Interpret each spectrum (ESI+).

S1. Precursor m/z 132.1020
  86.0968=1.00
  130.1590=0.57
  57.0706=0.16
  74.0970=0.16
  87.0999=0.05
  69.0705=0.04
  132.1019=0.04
Tentatively Leucine, CC(C)CC(N)C(=O)O or a related isomer (C6H13NO2, [M+H]+). (p = 0.52). Retention time: 334 s.
Peak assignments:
  57.0706: C4H9+ loss of C2H5NO2
  69.0705: C5H9+ loss of CH5NO2
  74.0970: C4H12N+ loss of C2H2O2
  86.0968: C5H12N+ loss of CH2O2
  132.1019: C6H14NO2+ precursor
Chance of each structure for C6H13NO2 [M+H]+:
  52% Leucine, CC(C)CC(N)C(=O)O
  11% Isoleucine, CCC(C)C(N)C(=O)O
  3% Norleucine, CCCCC(N)C(=O)O
  34% other

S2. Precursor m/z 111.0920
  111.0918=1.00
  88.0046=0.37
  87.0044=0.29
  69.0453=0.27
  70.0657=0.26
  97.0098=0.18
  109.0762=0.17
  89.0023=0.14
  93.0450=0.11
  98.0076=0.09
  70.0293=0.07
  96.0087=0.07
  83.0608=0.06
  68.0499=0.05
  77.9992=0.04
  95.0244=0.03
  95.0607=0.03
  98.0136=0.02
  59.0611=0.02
Ion formula C6H11N2+; adduct and structure open. A better scan would help confirm this. Retention time: 334 s.

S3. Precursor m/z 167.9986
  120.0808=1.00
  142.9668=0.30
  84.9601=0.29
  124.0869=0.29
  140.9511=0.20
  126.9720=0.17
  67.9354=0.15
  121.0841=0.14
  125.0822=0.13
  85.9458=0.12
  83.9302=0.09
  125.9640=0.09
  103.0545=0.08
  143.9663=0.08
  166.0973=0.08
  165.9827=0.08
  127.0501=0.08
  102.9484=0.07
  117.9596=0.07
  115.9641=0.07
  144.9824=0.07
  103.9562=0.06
Reads as inorganic or metal-containing ion. (p = 0.80). Retention time: 340 s.

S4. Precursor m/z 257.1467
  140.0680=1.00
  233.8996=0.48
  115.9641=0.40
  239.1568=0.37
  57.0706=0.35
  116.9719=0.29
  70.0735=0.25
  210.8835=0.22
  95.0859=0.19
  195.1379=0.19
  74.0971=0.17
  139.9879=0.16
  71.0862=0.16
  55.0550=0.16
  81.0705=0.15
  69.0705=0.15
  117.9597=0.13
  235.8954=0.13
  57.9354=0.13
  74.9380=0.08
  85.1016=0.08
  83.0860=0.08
Small ions: 85.1016 C6H13+, 83.0860 C6H11+, 74.0971 C4H12N+, 71.0862 C5H11+, 69.0705 C5H9+, 57.0706 C4H9+, 55.0550 C4H7+. Retention time: 340 s.

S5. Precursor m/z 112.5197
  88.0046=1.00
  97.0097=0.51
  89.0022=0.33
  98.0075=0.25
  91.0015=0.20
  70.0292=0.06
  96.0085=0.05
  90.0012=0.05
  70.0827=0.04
Unassigned. Retention time: 348 s.

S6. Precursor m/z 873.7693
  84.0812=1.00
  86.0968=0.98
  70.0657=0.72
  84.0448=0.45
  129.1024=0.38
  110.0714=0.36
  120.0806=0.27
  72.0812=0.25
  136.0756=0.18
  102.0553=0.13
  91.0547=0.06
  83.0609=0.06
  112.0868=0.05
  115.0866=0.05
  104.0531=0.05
Small ions: 129.1024 C6H13N2O+, 120.0806 C8H10N+, 110.0714 C5H8N3+, 102.0553 C4H8NO2+, 91.0547 C7H7+, 86.0968 C5H12N+, 84.0812 C5H10N+, 84.0448 C4H6NO+, 83.0609 C4H7N2+, 72.0812 C4H10N+, 70.0657 C4H8N+. Retention time: 358 s.

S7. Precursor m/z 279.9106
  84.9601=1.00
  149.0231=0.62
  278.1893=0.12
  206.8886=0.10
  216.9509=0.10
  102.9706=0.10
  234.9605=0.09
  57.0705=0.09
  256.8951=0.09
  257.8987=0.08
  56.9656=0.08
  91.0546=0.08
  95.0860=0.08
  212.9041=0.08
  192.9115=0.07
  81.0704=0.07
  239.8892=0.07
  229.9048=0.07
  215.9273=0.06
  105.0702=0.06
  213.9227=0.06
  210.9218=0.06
Reads as inorganic or metal-containing ion. (p = 0.80). Retention time: 359 s.

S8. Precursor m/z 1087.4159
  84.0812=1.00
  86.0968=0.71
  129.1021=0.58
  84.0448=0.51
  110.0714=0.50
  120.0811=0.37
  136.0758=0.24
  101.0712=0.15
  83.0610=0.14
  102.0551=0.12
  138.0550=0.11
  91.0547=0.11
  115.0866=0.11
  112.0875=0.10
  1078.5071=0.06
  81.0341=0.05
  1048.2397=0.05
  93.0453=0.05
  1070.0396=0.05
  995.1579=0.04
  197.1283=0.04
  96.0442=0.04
Small ions: 138.0550 C7H8NO2+, 136.0758 C8H10NO+, 120.0811 C8H10N+, 115.0866 C5H11N2O+, 110.0714 C5H8N3+, 102.0551 C4H8NO2+, 101.0712 C4H9N2O+, 91.0547 C7H7+, 86.0968 C5H12N+, 84.0812 C5H10N+, 84.0448 C4H6NO+, 83.0610 C4H7N2+, 81.0341 C5H5O+. Retention time: 361 s.

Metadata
MS platform: Q Exactive Plus
Preparation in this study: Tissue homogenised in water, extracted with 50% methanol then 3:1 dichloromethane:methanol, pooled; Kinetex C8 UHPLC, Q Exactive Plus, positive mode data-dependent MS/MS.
Run type: pooled QC
Method: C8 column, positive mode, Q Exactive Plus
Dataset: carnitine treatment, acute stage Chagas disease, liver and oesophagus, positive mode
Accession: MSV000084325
